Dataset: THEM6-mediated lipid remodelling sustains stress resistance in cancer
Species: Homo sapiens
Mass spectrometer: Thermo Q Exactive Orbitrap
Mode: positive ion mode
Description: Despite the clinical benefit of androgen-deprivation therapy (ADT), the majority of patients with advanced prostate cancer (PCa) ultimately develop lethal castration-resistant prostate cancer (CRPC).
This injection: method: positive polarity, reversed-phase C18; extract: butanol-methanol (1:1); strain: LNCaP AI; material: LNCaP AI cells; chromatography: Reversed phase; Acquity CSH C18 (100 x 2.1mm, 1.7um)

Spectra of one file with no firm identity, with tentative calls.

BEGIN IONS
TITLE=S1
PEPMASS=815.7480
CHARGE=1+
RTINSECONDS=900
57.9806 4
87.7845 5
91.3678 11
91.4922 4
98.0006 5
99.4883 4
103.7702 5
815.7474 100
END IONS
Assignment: The ion is C51H100NaO5+. Another ion of the same compound would help confirm this.

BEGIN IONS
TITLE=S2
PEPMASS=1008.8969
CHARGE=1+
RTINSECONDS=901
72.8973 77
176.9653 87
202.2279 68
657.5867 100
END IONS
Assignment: Best ion formula, uncertain: C65H118NO6+. Much of the strong signal is not assigned to this ion.

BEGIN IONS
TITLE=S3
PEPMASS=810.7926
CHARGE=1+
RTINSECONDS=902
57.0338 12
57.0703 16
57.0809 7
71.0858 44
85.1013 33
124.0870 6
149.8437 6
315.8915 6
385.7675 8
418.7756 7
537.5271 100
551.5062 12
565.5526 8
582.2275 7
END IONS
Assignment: Best ion formula, uncertain: C51H104NO5+.
Peak formulas, by exact mass: m/z 537.5271 C35H69O3+ | m/z 85.1013 C6H13+ | m/z 71.0858 C5H11+ | m/z 57.0703 C4H9+ | m/z 57.0338 C3H5O+

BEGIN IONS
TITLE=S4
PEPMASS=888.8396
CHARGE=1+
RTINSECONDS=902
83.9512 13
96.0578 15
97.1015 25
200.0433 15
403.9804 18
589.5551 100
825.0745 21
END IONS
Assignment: Best ion formula, uncertain: C57H110NO5+.
Peak formulas, by exact mass: m/z 589.5551 C39H73O3+ | m/z 97.1015 C7H13+

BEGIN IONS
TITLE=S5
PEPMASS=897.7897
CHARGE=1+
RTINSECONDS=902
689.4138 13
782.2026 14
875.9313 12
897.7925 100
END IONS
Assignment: The ion is C56H106NaO6+. Another ion of the same compound would help confirm this.

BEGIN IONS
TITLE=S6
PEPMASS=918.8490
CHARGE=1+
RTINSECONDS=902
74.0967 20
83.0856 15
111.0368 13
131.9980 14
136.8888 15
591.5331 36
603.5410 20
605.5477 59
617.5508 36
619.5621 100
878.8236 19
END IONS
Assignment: Best ion formula, uncertain: C58H112NO6+. The call may need more than this one scan.

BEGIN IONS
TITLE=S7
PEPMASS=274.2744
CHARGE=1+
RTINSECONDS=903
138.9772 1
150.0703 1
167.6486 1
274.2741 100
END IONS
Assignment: Best ion formula, uncertain: C16H36NO2+. This scan alone may not settle the call.

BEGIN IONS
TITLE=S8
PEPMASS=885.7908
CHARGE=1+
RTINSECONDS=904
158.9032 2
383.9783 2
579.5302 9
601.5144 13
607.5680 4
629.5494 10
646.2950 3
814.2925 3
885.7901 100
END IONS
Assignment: The ion is C55H106NaO6+. Another ion of the same compound would help confirm this.
